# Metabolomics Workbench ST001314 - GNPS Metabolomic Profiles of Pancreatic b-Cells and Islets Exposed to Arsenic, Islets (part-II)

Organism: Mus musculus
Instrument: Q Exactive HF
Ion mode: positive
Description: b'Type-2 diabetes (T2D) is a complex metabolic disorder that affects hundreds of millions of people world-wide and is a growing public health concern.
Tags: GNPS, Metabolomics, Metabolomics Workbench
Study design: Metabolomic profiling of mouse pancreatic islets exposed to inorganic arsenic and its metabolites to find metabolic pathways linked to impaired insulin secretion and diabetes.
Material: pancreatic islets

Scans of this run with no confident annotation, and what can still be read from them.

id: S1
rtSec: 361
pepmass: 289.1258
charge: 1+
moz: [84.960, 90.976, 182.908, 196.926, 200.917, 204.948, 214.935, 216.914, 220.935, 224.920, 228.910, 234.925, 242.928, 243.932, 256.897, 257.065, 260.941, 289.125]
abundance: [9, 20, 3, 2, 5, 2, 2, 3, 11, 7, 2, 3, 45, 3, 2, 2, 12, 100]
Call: Likely inorganic or metal-containing ion.

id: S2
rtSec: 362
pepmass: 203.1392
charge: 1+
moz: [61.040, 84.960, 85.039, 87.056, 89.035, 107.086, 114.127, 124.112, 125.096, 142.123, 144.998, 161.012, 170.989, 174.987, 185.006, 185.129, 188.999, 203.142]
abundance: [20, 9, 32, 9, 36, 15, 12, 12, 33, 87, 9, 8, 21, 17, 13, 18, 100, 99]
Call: Neutral losses: H2O to 185.129. No formula scored well. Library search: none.

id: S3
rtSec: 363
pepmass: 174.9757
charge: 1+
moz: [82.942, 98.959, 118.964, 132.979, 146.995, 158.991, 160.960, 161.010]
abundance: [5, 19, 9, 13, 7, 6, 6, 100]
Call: Likely inorganic or metal-containing ion.

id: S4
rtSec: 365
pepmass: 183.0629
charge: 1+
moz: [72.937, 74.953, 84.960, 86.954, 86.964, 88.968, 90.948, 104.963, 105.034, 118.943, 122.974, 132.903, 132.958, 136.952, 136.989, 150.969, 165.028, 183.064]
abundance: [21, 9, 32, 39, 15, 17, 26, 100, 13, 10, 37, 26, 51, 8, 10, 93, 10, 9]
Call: Likely inorganic or metal-containing ion.

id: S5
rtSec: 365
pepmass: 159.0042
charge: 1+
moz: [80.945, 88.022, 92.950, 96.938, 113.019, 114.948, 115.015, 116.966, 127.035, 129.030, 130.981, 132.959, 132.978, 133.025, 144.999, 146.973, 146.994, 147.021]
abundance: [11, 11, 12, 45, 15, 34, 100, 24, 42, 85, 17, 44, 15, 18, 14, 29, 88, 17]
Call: Neutral losses: CO2 to 115.015. No formula scored well. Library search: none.

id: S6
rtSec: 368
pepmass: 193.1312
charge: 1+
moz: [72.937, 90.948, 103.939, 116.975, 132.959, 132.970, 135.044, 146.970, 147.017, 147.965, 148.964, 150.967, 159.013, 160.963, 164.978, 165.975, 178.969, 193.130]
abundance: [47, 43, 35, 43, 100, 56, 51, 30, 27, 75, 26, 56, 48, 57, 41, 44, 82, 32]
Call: Likely inorganic or metal-containing ion.

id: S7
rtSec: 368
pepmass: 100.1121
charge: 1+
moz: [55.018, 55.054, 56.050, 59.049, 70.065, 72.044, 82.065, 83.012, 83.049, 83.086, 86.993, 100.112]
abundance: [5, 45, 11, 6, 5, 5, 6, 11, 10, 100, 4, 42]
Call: [M+H]+ of C6H13N; best candidate, uncertain: Cyclohexylamine, NC1CCCCC1.
Structure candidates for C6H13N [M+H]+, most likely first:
- Cyclohexylamine, NC1CCCCC1 0.62
- not listed 0.38
Assigned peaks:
- 55.054 C4H7+
- 56.050 C3H6N+
- 70.065 C4H8N+
- 83.086 C6H11+
- 100.112 C6H14N+ (precursor)

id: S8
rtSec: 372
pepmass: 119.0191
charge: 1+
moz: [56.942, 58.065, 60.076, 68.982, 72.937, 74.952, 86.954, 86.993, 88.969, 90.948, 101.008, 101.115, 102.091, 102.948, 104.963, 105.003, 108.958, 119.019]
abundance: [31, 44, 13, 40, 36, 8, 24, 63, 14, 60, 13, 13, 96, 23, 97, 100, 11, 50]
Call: Neutral losses: H2O to 101.008, CH4O to 86.993. No formula scored well. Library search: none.

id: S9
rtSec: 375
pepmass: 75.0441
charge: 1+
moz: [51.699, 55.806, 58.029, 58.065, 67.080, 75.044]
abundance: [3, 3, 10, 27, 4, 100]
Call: Tentative composition C3H7O2+.

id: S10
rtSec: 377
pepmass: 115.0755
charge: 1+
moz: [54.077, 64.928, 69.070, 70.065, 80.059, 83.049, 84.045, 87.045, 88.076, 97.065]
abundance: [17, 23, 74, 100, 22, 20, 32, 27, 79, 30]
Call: Neutral losses: H2O to 97.065, C2H4 to 87.045, CH4O to 83.049, CH2O2 to 69.070. No formula scored well. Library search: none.

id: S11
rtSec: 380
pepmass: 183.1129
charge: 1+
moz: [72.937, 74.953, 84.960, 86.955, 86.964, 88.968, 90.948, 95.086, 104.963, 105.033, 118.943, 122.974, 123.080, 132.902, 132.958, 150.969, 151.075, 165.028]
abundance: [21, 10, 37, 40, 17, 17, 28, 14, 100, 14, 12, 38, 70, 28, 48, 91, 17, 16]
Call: No formula scored well. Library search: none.

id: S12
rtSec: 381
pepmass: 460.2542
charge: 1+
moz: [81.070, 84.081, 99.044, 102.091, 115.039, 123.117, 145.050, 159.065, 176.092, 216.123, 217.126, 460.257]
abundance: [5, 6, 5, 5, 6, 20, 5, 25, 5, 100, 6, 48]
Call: Tentative composition C22H38NO9+.
Assigned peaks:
- 81.070 C6H9+
- 84.081 C5H10N+
- 99.044 C5H7O2+
- 102.091 C5H12NO+
- 115.039 C5H7O3+
- 123.117 C9H15+
- 145.050 C6H9O4+
- 159.065 C7H11O4+
- 176.092 C7H14NO4+
- 216.123 C10H18NO4+
- 460.257 C22H38NO9+ (precursor)

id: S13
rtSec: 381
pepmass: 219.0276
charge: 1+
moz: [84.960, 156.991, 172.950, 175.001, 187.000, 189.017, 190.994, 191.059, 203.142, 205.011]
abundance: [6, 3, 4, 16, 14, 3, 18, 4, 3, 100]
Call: Neutral losses: CH4O to 187.000. Ranked ion formulas (unconfirmed): C5H8N4O4P+, score 0.09. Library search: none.

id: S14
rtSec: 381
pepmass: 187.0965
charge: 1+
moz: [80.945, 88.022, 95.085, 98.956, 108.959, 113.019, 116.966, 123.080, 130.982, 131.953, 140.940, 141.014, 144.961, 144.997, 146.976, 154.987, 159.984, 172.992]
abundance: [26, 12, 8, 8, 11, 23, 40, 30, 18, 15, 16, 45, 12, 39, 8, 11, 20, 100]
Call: Tentative composition C9H15O4+. Much of the strong signal is not assigned to this ion.

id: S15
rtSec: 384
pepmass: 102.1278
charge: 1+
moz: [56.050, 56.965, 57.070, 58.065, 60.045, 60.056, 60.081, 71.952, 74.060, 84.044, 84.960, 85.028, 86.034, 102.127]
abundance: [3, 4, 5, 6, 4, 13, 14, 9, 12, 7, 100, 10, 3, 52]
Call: Ion C6H16N+, likely [M+H]+ of C6H15N; structure open.

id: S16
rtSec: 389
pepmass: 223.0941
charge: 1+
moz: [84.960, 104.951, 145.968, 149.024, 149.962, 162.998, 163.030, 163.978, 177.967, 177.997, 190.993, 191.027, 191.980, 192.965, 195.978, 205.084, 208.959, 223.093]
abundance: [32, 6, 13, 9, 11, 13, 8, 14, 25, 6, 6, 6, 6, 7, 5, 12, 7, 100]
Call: Neutral losses: H2O to 205.084. No formula scored well. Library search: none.

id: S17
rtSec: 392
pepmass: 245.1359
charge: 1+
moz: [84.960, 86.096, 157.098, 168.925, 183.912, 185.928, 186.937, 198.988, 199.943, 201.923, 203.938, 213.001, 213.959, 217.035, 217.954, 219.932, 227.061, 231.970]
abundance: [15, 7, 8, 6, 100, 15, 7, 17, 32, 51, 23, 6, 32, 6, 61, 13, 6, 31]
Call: Likely inorganic or metal-containing ion.

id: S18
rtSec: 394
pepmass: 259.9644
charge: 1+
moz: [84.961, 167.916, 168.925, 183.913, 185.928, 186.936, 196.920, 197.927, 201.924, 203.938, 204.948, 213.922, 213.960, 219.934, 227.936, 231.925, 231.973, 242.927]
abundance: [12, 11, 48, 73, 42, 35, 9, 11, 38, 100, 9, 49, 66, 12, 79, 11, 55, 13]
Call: Likely inorganic or metal-containing ion.

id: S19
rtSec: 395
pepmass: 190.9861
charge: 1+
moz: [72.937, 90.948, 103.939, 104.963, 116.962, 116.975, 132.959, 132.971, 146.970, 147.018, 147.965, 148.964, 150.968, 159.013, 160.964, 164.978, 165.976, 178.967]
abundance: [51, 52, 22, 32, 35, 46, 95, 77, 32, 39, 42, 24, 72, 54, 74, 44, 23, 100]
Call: Likely inorganic or metal-containing ion.

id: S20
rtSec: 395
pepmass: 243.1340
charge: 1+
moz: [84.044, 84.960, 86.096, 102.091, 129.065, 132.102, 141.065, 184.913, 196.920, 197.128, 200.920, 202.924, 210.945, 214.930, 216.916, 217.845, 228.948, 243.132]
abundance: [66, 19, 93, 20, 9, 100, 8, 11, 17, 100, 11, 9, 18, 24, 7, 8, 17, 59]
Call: Neutral losses: CH2O2 to 197.128. Ranked ion formulas (unconfirmed): C11H19N2O4+, score 0.93. Top candidate: [M+H]+ of C11H18N2O4. Under C11H19N2O4+: assigned ions: 197.128 C10H17N2O2+, 141.065 C6H9N2O2+, 132.102 C6H14NO2+, 129.065 C5H9N2O2+, 102.091 C5H12NO+, 86.096 C5H12N+, 84.044 C4H6NO+. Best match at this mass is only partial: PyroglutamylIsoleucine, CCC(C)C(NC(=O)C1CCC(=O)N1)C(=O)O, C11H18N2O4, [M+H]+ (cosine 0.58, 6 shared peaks).

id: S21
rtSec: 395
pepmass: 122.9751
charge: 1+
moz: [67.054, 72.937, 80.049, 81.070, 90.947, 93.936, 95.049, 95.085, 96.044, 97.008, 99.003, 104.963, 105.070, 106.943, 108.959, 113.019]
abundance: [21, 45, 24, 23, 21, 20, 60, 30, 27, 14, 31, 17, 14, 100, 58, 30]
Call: No formula scored well. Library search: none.

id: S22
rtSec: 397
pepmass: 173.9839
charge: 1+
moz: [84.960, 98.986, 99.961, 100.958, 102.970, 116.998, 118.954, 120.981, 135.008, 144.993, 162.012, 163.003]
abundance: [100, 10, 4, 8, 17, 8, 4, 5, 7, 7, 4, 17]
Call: Likely inorganic or metal-containing ion.

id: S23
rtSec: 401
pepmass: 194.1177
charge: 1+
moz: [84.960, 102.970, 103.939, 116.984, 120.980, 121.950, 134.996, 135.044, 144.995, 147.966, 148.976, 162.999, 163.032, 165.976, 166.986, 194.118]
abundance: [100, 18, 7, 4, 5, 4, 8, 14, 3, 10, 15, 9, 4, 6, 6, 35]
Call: Tentative composition C11H16NO2+. The call may need more than this one scan. Much of the strong signal is not assigned to this ion.

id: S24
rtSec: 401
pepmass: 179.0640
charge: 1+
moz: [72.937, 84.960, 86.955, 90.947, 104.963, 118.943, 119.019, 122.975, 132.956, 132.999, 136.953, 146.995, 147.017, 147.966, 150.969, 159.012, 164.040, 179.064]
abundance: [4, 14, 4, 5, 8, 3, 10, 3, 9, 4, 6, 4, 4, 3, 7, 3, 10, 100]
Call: No formula scored well. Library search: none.

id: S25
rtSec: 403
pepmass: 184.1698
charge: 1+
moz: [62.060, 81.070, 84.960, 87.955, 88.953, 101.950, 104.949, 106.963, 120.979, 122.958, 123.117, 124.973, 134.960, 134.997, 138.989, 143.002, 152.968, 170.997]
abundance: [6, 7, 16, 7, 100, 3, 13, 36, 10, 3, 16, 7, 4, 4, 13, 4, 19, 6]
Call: Ion formula C11H22NO+; adduct and structure open. Another ion of the same compound would help confirm this. Much of the strong signal is not assigned to this ion.
